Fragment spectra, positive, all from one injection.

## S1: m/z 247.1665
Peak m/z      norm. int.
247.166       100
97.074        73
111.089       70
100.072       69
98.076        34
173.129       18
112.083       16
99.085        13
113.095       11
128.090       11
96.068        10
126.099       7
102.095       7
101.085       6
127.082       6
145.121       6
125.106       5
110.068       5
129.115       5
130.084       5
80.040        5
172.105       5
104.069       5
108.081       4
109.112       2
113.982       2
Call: Low-mass fragments fit 104.069 C4H10NO2+. Formula: undetermined. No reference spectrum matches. It comes off at 1.8 min.

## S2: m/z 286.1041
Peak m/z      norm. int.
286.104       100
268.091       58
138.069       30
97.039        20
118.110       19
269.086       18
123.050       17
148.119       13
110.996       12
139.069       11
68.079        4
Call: Neutral losses: H2O to 268.091. Ranked ion formulas (unconfirmed): C11H16N3O6+ (76% of fragment height). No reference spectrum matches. It comes off at 1.9 min.

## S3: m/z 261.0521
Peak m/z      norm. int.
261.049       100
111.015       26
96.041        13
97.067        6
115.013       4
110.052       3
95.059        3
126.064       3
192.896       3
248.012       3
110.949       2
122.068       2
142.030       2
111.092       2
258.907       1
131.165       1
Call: Low-mass fragments fit 111.092 C6H11N2+. Ranked ion formulas (unconfirmed): C7H14N2NaO5S+ (67% of fragment height). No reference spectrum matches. It comes off at 2.0 min.

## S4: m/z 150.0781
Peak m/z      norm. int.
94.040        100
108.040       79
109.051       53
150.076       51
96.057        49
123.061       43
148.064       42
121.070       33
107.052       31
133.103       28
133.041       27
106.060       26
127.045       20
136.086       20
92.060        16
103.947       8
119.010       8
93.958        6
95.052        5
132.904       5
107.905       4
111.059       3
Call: The ion is C6H8N5+. Some main peaks are unassigned, so the spectrum may be mixed. It comes off at 2.0 min.

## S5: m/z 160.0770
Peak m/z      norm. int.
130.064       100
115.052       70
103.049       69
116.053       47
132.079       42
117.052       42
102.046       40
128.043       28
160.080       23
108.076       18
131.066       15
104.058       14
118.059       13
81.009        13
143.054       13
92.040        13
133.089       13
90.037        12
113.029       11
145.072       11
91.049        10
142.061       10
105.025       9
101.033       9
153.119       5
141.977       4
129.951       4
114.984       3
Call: Likely formula C10H9NO ([M+H]+, ion C10H10NO+). Some main peaks are unassigned, so the spectrum may be mixed. It comes off at 2.1 min.

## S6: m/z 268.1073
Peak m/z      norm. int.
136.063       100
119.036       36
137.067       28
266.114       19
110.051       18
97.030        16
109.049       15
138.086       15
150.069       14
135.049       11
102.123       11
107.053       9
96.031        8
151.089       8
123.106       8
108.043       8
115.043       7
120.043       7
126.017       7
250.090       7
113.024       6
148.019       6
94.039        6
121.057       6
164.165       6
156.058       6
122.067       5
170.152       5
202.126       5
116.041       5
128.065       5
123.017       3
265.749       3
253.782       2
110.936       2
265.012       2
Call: Likely formula C10H13N5O4 ([M+H]+, ion C10H14N5O4+). This scan alone may not settle the call. (p = 0.79). It comes off at 2.1 min.
Candidates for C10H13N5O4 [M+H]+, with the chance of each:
- Adenosine, Nc1ncnc2c1ncn2C1OC(CO)C(O)C1O (0.09)
- 2-(hydroxymethyl)-5-(2-imino-1H-purin-9-yl)oxolane-3,4-diol, N=c1nc2c(c[nH]1)ncn2C1OC(CO)C(O)C1O (0.04)
- none of these (0.87)
Peak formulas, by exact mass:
- 94.039 C4H4N3+ (C6H10N2O4 lost)
- 108.043 C6H6NO+ (C4H8N4O3 lost)
- 113.024 C5H5O3+ (C5H9N5O lost)
- 126.017 C5H4NO3+ (C5H10N4O lost)
- 250.090 C10H12N5O3+ (H2O lost)

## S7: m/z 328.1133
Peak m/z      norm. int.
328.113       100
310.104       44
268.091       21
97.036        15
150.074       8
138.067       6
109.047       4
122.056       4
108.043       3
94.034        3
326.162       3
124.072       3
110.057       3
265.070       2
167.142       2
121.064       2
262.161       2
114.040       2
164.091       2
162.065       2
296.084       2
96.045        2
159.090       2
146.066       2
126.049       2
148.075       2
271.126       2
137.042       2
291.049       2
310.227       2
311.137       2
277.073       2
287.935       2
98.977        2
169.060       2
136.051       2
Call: Neutral losses: H2O to 310.104, C2H4O2 to 268.091. Low-mass fragments fit 109.047 C3H9O4+. Formula: undetermined. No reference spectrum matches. It comes off at 2.1 min.

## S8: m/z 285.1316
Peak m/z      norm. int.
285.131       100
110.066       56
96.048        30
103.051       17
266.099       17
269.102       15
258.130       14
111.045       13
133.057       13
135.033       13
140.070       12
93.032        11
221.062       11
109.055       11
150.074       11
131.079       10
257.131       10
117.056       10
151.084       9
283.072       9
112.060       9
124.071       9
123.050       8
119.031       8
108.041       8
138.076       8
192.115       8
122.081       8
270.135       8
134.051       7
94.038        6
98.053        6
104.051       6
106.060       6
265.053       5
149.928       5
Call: Tentative composition C10H17N6O4+. Another ion of the same compound would help confirm this. It comes off at 2.1 min.

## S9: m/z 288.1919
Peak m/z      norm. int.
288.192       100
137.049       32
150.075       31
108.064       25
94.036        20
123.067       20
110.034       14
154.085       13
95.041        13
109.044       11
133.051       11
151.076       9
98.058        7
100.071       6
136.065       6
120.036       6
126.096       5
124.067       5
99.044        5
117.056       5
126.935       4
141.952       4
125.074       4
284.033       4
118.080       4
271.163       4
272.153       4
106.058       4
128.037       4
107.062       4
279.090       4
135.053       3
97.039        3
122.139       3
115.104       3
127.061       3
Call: Neutral losses: NH3 to 271.163. Low-mass fragments fit 108.064 C3H10NO3+. Formula: undetermined. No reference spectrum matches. It comes off at 2.6 min.

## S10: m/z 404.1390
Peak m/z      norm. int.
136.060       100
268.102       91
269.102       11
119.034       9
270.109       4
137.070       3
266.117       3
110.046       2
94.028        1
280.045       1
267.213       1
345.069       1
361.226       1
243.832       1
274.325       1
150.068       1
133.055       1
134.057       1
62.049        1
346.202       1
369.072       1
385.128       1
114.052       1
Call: Formula: undetermined. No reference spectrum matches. It comes off at 2.6 min.

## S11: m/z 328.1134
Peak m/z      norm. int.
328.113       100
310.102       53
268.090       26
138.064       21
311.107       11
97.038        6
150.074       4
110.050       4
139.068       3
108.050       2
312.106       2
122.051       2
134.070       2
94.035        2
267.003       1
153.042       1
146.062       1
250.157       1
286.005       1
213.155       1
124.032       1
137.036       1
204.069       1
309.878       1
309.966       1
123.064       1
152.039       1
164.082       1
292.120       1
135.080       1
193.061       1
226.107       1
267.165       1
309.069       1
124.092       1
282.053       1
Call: Neutral losses: H2O to 310.102, C2H4O2 to 268.090. Formula: undetermined. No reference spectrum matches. It comes off at 2.7 min.

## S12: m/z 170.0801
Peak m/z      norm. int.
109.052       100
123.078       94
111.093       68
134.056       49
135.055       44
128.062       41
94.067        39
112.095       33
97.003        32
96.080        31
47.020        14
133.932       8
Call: Tentative composition C8H12NO3+. This scan alone may not settle the call. Some main peaks are unassigned, so the spectrum may be mixed. It comes off at 2.7 min.

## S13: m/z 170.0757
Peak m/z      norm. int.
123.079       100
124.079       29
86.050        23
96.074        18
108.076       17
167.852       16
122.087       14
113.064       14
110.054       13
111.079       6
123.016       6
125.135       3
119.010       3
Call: Tentative composition C7H12N3S+. This scan alone may not settle the call. Some main peaks are unassigned, so the spectrum may be mixed. It comes off at 2.9 min.

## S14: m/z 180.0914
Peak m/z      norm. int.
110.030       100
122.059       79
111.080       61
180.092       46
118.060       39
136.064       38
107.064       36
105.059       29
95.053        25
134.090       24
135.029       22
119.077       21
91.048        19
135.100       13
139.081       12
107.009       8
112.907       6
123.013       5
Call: Neutral losses: C2H5NO2 to 105.059. Formula: undetermined. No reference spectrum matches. It comes off at 2.9 min.

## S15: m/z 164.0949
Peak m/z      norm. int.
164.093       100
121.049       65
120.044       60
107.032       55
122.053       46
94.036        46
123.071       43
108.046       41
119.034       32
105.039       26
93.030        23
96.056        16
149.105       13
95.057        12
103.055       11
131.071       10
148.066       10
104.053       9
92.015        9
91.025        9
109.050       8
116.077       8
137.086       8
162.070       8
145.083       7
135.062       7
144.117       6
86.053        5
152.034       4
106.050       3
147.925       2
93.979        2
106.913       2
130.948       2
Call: The ion is C7H10N5+. Some main peaks are unassigned, so the spectrum may be mixed. It comes off at 2.9 min.

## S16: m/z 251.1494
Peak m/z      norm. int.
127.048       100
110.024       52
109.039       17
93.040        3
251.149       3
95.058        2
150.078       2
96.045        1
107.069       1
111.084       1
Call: Ranked ion formulas (unconfirmed): C12H19N4O2+ (91% of fragment height). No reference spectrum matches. It comes off at 3.0 min.

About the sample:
Organism: Bacteria (unidentified marine isolate)
Instrument: micrOTOF-Q II
Sample: extract: ethyl acetate; insecticidal activity class: C; medium: A1 liquid medium; method: C18 reverse phase, ESI positive, micrOTOF-Q II; material: bacterial culture extract
Project: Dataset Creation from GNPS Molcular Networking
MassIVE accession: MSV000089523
